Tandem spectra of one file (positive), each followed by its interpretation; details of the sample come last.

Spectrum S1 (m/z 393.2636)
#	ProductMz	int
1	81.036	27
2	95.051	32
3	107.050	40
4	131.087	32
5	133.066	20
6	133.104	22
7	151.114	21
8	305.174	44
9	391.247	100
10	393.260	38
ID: Ion formula probably C23H37O5+. This scan alone may not settle the call. RT 386 s.

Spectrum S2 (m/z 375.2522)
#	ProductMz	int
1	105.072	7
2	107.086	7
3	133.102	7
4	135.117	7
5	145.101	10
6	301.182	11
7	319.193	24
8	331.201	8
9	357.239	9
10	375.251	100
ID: Fragments with one fitting formula: 135.117 C10H15+, 133.102 C10H13+, 107.086 C8H11+. No formula scored well. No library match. RT 387 s.

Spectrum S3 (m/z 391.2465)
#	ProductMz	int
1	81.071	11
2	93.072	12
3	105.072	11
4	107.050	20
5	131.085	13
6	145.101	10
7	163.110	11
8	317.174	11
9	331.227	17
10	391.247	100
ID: Ion formula probably C21H36NaO5+. RT 388 s.
Possible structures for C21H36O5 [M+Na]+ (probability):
  Beta-Cortol, CC12CCC(O)CC1CCC1C2C(O)CC2(C)C1CCC2(O)C(O)CO, p=13%
  none of these, p=87%
Peak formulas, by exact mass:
  m/z 81.071 C6H9+
  m/z 107.050 C7H7O+
  m/z 163.110 C9H16NaO+
  m/z 317.174 C17H26NaO4+ loss of C4H10O
  m/z 331.227 C19H32NaO3+ loss of C2H4O2
  m/z 391.247 C21H36NaO5+ (precursor)

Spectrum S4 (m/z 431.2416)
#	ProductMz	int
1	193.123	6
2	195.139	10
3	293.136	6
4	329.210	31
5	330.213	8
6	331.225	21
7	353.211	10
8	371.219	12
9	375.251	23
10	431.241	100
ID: C23H36NaO6+; most likely C23H36O6 as [M+Na]+. No structure assigned. RT 388 s.
Peak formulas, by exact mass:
  m/z 193.123 C12H17O2+
  m/z 195.139 C12H19O2+
  m/z 329.210 C19H30NaO3+
  m/z 331.225 C19H32NaO3+
  m/z 353.211 C21H30NaO3+ loss of C2H6O3
  m/z 375.251 C21H36NaO4+ loss of C2O2
  m/z 431.241 C23H36NaO6+ (precursor)

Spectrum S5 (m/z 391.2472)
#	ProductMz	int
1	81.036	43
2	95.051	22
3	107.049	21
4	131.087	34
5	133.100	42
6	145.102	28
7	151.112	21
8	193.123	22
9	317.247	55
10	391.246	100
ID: Neutral losses: C2H2O3 to 317.247. Fragments with one fitting formula: 145.102 C11H13+, 131.087 C10H11+. No formula scored well. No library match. RT 389 s.

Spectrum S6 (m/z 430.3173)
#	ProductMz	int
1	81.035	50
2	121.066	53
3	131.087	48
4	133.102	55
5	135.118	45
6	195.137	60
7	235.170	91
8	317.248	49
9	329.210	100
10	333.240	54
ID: C23H44NO6+; most likely C23H40O6 as [M+NH4]+. No structure assigned. This ion alone may not settle the call. RT 392 s.
Peak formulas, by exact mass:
  m/z 81.035 C5H5O+
  m/z 121.066 C8H9O+
  m/z 131.087 C10H11+
  m/z 133.102 C10H13+
  m/z 135.118 C10H15+
  m/z 235.170 C15H23O2+
  m/z 317.248 C21H33O2+

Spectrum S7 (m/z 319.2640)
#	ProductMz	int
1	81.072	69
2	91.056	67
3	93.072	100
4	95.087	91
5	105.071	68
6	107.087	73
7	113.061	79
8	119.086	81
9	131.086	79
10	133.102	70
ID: Composition C21H35O2+; not identified further. RT 393 s.
Peak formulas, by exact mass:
  m/z 105.071 C8H9+
  m/z 107.087 C8H11+
  m/z 113.061 C6H9O2+
  m/z 119.086 C9H11+
  m/z 131.086 C10H11+
  m/z 133.102 C10H13+

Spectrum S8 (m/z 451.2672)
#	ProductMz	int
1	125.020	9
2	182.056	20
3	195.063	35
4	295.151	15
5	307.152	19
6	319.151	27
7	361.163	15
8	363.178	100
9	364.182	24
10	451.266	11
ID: Ion formula probably C23H40NaO7+. This scan alone may not settle the call. RT 395 s.

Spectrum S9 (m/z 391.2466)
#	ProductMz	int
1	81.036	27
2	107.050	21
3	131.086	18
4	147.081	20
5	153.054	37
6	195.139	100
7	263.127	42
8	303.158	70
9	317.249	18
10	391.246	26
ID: Ion formula probably C21H36NaO5+. RT 397 s.
Possible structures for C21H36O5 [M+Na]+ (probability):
  Beta-Cortol, CC12CCC(O)CC1CCC1C2C(O)CC2(C)C1CCC2(O)C(O)CO, p=15%
  none of these, p=85%
Peak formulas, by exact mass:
  m/z 107.050 C7H7O+
  m/z 131.086 C10H11+
  m/z 147.081 C10H11O+
  m/z 195.139 C12H19O2+
  m/z 263.127 C13H20NaO4+
  m/z 303.158 C16H24NaO4+ loss of C5H12O
  m/z 317.249 C21H33O2+ loss of H3NaO3
  m/z 391.246 C21H36NaO5+ (precursor)

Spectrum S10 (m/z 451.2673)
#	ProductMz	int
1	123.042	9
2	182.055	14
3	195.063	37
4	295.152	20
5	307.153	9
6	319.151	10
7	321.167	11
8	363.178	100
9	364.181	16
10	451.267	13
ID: C23H40NaO7+; most likely C23H40O7 as [M+Na]+. No structure assigned. RT 400 s.
Peak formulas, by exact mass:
  m/z 123.042 C5H8NaO2+
  m/z 195.063 C8H12NaO4+
  m/z 295.152 C14H24NaO5+
  m/z 307.153 C15H24NaO5+
  m/z 321.167 C16H26NaO5+
  m/z 363.178 C18H28NaO6+ loss of C5H12O
  m/z 451.267 C23H40NaO7+ (precursor)

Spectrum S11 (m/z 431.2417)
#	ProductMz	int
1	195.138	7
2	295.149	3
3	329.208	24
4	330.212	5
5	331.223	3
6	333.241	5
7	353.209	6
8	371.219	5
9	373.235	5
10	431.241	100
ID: Ion formula probably C23H36NaO6+. This scan alone may not settle the call. RT 400 s.

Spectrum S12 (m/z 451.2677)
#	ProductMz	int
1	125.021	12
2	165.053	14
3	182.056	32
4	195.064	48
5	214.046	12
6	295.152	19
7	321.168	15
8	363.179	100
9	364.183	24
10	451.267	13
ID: C23H40NaO7+; most likely C23H40O7 as [M+Na]+. No structure assigned. RT 403 s.
Peak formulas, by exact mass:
  m/z 125.021 C4H6NaO3+
  m/z 165.053 C7H10NaO3+
  m/z 195.064 C8H12NaO4+
  m/z 295.152 C14H24NaO5+
  m/z 321.168 C16H26NaO5+
  m/z 363.179 C18H28NaO6+ loss of C5H12O
  m/z 451.267 C23H40NaO7+ (precursor)

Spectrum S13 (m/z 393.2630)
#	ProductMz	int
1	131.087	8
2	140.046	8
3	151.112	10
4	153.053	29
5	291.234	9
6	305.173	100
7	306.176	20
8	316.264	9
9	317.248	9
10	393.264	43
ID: Ion formula probably C23H37O5+. This ion alone may not settle the call. RT 403 s.

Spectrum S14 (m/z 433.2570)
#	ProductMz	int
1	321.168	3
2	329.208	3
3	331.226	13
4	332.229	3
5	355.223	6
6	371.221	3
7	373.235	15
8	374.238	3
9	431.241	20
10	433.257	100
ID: Composition C23H38NaO6+; not identified further. This scan alone may not settle the call. RT 404 s.

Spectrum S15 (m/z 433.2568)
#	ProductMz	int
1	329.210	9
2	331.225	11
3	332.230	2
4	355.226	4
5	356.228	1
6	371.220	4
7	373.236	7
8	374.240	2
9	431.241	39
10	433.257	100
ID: Composition C23H38NaO6+; not identified further. This scan alone may not settle the call. RT 404 s.

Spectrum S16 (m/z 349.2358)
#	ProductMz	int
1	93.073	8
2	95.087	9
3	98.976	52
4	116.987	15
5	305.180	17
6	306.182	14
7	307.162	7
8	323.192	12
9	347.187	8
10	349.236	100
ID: Composition C19H34NaO4+; not identified further. This ion alone may not settle the call. RT 408 s.

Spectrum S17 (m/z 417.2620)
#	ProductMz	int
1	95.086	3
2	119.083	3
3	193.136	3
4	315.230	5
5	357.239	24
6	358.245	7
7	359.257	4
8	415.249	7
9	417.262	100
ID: C23H38NaO5+; most likely C23H38O5 as [M+Na]+. No structure assigned. RT 409 s.

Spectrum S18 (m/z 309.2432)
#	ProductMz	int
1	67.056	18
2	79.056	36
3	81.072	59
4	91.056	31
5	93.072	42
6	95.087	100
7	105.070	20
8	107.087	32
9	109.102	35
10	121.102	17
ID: Composition C19H33O3+; not identified further. This scan alone may not settle the call. Some main peaks are unassigned, so the spectrum may be mixed. RT 409 s.

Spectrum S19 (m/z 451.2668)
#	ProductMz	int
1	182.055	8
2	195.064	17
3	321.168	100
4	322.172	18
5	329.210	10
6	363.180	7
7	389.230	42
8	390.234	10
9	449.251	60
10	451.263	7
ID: Ion formula probably C23H40NaO7+. This scan alone may not settle the call. RT 410 s.
Peak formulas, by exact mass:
  m/z 195.064 C8H12NaO4+
  m/z 321.168 C16H26NaO5+
  m/z 329.210 C19H30NaO3+
  m/z 363.180 C18H28NaO6+ loss of C5H12O
  m/z 389.230 C21H34NaO5+ loss of C2H6O2

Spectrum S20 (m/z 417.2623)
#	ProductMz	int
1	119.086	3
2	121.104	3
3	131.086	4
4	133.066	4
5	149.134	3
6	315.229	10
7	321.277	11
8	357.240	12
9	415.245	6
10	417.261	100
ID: Ion formula probably C23H38NaO5+. RT 411 s.

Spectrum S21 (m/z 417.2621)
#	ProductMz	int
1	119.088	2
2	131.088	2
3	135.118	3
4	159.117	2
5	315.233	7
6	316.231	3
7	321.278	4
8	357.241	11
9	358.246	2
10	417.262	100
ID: Ion formula probably C23H38NaO5+. RT 413 s.
Peak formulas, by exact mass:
  m/z 135.118 C10H15+
  m/z 357.241 C21H34NaO3+ loss of C2H4O2
  m/z 417.262 C23H38NaO5+ (precursor)

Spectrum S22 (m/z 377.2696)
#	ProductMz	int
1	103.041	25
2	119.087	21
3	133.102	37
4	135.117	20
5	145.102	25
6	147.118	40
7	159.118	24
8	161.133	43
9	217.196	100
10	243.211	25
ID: Ion formula probably C21H38NaO4+. RT 418 s.
Peak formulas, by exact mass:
  m/z 119.087 C9H11+
  m/z 133.102 C10H13+
  m/z 135.117 C10H15+
  m/z 145.102 C11H13+
  m/z 147.118 C11H15+
  m/z 159.118 C12H15+
  m/z 161.133 C12H17+
  m/z 217.196 C16H25+

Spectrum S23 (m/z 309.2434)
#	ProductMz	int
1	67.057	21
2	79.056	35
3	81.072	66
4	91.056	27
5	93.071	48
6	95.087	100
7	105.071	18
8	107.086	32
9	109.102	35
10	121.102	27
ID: Composition C19H33O3+; not identified further. This scan alone may not settle the call. RT 419 s.
Peak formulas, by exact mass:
  m/z 93.071 C7H9+
  m/z 95.087 C7H11+
  m/z 105.071 C8H9+
  m/z 107.086 C8H11+
  m/z 109.102 C8H13+
  m/z 121.102 C9H13+

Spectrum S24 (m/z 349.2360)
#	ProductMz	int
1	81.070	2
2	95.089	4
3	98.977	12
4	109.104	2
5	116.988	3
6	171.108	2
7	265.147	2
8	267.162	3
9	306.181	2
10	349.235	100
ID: Composition C19H34NaO4+; not identified further. This ion alone may not settle the call. RT 419 s.

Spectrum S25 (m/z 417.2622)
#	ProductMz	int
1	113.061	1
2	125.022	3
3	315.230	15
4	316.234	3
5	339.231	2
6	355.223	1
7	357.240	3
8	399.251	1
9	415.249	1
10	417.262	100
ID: C23H38NaO5+; most likely C23H38O5 as [M+Na]+. No structure assigned. This scan alone may not settle the call. RT 419 s.
Peak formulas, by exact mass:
  m/z 113.061 C6H9O2+
  m/z 125.022 C4H6NaO3+
  m/z 315.230 C19H32NaO2+
  m/z 339.231 C21H32NaO2+ loss of C2H6O3
  m/z 357.240 C21H34NaO3+ loss of C2H4O2
  m/z 399.251 C23H36NaO4+ loss of H2O
  m/z 417.262 C23H38NaO5+ (precursor)

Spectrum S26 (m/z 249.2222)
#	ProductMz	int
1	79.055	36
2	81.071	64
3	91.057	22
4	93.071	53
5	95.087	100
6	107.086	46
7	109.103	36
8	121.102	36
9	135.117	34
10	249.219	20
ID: Ion formula probably C17H29O+. The call may need more than this one scan. RT 420 s.
Peak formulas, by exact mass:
  m/z 79.055 C6H7+
  m/z 81.071 C6H9+
  m/z 95.087 C7H11+
  m/z 107.086 C8H11+
  m/z 121.102 C9H13+

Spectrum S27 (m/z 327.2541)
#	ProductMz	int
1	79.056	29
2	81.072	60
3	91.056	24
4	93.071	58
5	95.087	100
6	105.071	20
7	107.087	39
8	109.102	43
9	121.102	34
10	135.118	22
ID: C19H35O4+; most likely C19H34O4 as [M+H]+. No structure assigned. Class: Fatty Acyls. RT 420 s.
Possible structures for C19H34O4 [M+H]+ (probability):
  Avocadyne Acetate, C#CCCCCCCCCCCCC(O)CC(O)COC(C)=O, p=30%
  1,2-dihydroxyheptadec-16-yn-4-yl acetate, C#CCCCCCCCCCCCC(CC(O)CO)OC(C)=O, p=5%
  none of these, p=65%
Peak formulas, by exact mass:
  m/z 93.071 C7H9+
  m/z 95.087 C7H11+
  m/z 105.071 C8H9+
  m/z 107.087 C8H11+
  m/z 109.102 C8H13+
  m/z 121.102 C9H13+
  m/z 135.118 C10H15+

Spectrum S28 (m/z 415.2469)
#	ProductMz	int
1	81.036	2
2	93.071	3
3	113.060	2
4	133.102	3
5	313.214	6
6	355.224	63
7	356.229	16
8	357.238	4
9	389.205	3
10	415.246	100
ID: C23H36NaO5+; most likely C23H36O5 as [M+Na]+. No structure assigned. RT 424 s.

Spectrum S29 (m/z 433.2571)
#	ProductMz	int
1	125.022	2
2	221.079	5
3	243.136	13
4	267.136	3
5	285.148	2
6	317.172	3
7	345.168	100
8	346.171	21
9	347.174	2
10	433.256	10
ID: C23H38NaO6+; most likely C23H38O6 as [M+Na]+. No structure assigned. This scan alone may not settle the call. RT 425 s.
Peak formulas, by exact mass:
  m/z 221.079 C10H14NaO4+
  m/z 243.136 C14H20NaO2+
  m/z 345.168 C18H26NaO5+ loss of C5H12O
  m/z 433.256 C23H38NaO6+ (precursor)

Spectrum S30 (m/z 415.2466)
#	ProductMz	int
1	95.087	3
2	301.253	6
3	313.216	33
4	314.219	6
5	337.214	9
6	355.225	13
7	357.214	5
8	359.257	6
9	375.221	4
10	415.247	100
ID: C23H36NaO5+; most likely C23H36O5 as [M+Na]+. No structure assigned. RT 429 s.
Peak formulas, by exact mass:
  m/z 313.216 C19H30NaO2+
  m/z 337.214 C21H30NaO2+ loss of C2H6O3
  m/z 355.225 C21H32NaO3+ loss of C2H4O2
  m/z 359.257 C21H36NaO3+ loss of C2O2
  m/z 415.247 C23H36NaO5+ (precursor)

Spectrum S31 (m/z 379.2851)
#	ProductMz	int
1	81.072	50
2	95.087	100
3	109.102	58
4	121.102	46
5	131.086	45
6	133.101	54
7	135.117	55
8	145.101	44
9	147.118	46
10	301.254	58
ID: C23H39O4+; most likely C23H38O4 as [M+H]+. No structure assigned. RT 430 s.
Possible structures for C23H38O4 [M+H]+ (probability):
  Persenone A, CCCCCC=CCC=CCCCCCC=CC(=O)CC(O)COC(C)=O, p=18%
  none of these, p=82%
Peak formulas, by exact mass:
  m/z 95.087 C7H11+
  m/z 109.102 C8H13+
  m/z 121.102 C9H13+
  m/z 131.086 C10H11+
  m/z 133.101 C10H13+
  m/z 135.117 C10H15+
  m/z 145.101 C11H13+
  m/z 147.118 C11H15+
  m/z 301.254 C21H33O+ loss of C2H6O3

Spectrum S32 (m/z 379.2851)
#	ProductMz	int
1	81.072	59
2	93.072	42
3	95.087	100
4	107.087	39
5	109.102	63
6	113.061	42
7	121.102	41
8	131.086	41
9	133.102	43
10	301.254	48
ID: C23H39O4+; most likely C23H38O4 as [M+H]+. No structure assigned. RT 432 s.
Possible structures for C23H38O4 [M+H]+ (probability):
  Persenone A, CCCCCC=CCC=CCCCCCC=CC(=O)CC(O)COC(C)=O, p=18%
  none of these, p=82%
Peak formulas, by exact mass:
  m/z 95.087 C7H11+
  m/z 107.087 C8H11+
  m/z 109.102 C8H13+
  m/z 113.061 C6H9O2+
  m/z 121.102 C9H13+
  m/z 131.086 C10H11+
  m/z 133.102 C10H13+
  m/z 301.254 C21H33O+ loss of C2H6O3

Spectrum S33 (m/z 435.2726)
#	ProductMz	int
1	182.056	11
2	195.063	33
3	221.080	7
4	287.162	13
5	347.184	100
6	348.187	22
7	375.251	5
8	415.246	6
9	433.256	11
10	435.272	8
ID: C23H40NaO6+; most likely C23H40O6 as [M+Na]+. No structure assigned. RT 435 s.
Peak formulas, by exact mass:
  m/z 195.063 C8H12NaO4+
  m/z 221.080 C10H14NaO4+
  m/z 287.162 C16H24NaO3+
  m/z 347.184 C18H28NaO5+ loss of C5H12O
  m/z 375.251 C21H36NaO4+ loss of C2H4O2
  m/z 435.272 C23H40NaO6+ (precursor)

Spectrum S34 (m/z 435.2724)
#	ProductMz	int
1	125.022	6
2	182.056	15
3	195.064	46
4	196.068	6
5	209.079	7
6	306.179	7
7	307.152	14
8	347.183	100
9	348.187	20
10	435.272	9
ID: C23H40NaO6+; most likely C23H40O6 as [M+Na]+. No structure assigned. RT 437 s.
Peak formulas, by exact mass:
  m/z 125.022 C4H6NaO3+
  m/z 195.064 C8H12NaO4+
  m/z 209.079 C9H14NaO4+
  m/z 347.183 C18H28NaO5+ loss of C5H12O
  m/z 435.272 C23H40NaO6+ (precursor)

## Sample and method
Source given for the study: food metagenome
MS platform: maXis
Preparation in this study: Ethanol extraction of food and beverage samples; C18 reversed-phase UHPLC; Bruker maXis Impact Q-TOF; positive polarity LC-MS/MS with ramped collision energies.
Material: food and beverage
Extract: ethanol
Method: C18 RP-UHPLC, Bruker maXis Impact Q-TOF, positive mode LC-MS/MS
Project: Global Foodomics dataset 3500
